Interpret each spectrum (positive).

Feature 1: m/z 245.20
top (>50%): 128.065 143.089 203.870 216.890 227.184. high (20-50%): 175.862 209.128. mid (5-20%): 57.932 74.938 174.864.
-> Likely inorganic or metal-containing ion. This scan alone may not settle the call. Observed at 17.3 min.

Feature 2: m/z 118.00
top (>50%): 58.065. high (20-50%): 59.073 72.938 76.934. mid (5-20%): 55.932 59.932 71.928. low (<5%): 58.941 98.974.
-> Likely inorganic or metal-containing ion. This scan alone may not settle the call. Observed at 17.4 min.

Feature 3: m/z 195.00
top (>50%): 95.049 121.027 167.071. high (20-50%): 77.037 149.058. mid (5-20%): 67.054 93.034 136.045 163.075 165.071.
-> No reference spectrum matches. Formula: undetermined. Observed at 17.4 min.

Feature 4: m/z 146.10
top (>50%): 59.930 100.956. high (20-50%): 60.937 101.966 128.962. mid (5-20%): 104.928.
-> Likely inorganic or metal-containing ion. Observed at 17.4 min.

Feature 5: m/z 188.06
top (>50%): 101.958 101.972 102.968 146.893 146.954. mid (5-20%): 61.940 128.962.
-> Likely inorganic or metal-containing ion. This scan alone may not settle the call. Observed at 17.4 min.

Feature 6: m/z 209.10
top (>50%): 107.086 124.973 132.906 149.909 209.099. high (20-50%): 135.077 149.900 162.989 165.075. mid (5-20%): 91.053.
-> Likely inorganic or metal-containing ion. This scan alone may not settle the call. Observed at 17.3 min.

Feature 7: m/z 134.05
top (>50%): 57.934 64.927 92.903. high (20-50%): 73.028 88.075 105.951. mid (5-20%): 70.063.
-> Likely inorganic or metal-containing ion. Observed at 17.3 min.

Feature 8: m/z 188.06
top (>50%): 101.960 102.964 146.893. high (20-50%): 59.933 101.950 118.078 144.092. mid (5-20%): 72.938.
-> Likely inorganic or metal-containing ion. Observed at 17.3 min.

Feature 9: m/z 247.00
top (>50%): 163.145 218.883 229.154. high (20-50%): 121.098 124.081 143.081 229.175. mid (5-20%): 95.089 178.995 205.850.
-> Likely inorganic or metal-containing ion. This scan alone may not settle the call. Observed at 17.3 min.

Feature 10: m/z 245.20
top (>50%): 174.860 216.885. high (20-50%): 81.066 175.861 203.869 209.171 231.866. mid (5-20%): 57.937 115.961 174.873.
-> Likely inorganic or metal-containing ion. Observed at 17.3 min.

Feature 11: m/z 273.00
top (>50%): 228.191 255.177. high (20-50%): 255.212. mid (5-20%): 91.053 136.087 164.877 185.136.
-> Likely inorganic or metal-containing ion. This scan alone may not settle the call. Observed at 17.3 min.

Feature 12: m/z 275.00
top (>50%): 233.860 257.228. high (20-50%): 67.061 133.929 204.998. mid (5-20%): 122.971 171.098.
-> Likely inorganic or metal-containing ion. This scan alone may not settle the call. Observed at 17.3 min.

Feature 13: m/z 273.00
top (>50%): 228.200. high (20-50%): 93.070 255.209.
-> Likely inorganic or metal-containing ion. This scan alone may not settle the call. Observed at 17.4 min.

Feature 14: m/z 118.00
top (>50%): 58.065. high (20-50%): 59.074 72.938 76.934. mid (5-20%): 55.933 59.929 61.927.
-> Likely inorganic or metal-containing ion. This scan alone may not settle the call. Observed at 17.3 min.

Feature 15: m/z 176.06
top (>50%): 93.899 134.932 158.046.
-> Likely inorganic or metal-containing ion. This scan alone may not settle the call. Observed at 17.4 min.

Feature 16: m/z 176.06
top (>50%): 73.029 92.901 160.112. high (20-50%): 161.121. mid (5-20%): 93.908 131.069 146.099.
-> Likely inorganic or metal-containing ion. This scan alone may not settle the call. Observed at 17.3 min.

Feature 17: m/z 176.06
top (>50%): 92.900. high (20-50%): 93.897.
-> Likely inorganic or metal-containing ion. This scan alone may not settle the call. Observed at 17.3 min.

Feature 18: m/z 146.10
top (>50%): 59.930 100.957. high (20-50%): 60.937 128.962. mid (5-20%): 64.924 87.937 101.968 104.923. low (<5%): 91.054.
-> Likely inorganic or metal-containing ion. Observed at 17.3 min.

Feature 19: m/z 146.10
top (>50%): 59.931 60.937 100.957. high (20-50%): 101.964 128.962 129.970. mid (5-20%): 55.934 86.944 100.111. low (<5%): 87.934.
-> Likely inorganic or metal-containing ion. Observed at 17.3 min.

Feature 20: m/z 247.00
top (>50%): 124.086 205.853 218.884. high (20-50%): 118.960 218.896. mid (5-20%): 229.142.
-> Likely inorganic or metal-containing ion. Observed at 17.3 min.

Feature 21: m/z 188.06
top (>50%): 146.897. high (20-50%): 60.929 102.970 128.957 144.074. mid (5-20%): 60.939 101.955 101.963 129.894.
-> Likely inorganic or metal-containing ion. This scan alone may not settle the call. Observed at 17.3 min.

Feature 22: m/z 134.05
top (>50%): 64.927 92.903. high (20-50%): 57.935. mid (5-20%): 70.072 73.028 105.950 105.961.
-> Likely inorganic or metal-containing ion. Observed at 17.3 min.

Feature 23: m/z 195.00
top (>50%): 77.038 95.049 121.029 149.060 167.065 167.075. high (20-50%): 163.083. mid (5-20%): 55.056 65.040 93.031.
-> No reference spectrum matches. Formula: undetermined. Observed at 17.3 min.

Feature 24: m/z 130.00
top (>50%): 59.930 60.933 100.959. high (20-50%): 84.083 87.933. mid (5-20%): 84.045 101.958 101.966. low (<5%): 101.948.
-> Likely inorganic or metal-containing ion. Observed at 17.4 min.

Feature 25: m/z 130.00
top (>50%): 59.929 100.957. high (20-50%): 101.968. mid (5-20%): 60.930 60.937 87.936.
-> Likely inorganic or metal-containing ion. Observed at 17.3 min.

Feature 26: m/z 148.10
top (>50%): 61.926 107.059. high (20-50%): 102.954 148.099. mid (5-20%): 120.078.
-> Likely inorganic or metal-containing ion. This scan alone may not settle the call. Observed at 17.3 min.

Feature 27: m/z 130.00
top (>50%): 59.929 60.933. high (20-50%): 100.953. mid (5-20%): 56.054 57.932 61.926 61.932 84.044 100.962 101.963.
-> Likely inorganic or metal-containing ion. Observed at 17.3 min.

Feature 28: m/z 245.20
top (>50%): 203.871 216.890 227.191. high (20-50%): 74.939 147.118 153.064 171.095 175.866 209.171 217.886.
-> Likely inorganic or metal-containing ion. This scan alone may not settle the call. Observed at 17.4 min.

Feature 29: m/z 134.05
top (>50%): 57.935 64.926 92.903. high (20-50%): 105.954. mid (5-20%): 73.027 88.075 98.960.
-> Likely inorganic or metal-containing ion. Observed at 17.4 min.

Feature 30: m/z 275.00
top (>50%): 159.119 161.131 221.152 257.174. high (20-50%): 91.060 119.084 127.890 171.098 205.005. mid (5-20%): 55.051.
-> Likely inorganic or metal-containing ion. This scan alone may not settle the call. Observed at 17.3 min.

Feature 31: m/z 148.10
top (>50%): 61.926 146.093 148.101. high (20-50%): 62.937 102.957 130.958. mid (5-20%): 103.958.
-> Likely inorganic or metal-containing ion. Observed at 17.3 min.

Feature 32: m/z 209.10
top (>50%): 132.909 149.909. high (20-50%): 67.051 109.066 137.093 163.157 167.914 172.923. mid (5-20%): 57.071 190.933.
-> Likely inorganic or metal-containing ion. This scan alone may not settle the call. Observed at 17.4 min.

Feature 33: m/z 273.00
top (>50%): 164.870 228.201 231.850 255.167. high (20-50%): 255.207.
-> Likely inorganic or metal-containing ion. This scan alone may not settle the call. Observed at 17.3 min.

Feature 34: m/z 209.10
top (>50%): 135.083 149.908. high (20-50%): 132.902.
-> Likely inorganic or metal-containing ion. This scan alone may not settle the call. Observed at 17.3 min.

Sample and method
Organism: Mus musculus
MS platform: ABI Sciex 5600 TripleTOF
Preparation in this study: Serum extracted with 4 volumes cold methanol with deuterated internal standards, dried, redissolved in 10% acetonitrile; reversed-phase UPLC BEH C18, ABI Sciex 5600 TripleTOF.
Run details: treatment: none (chow diet); genotype: Ahr knockout (Ahr-/-); material: serum; chromatography: Reversed phase; ACQUITY UPLC BEH C18 (100 x 2.1mm,1.7um)
Title: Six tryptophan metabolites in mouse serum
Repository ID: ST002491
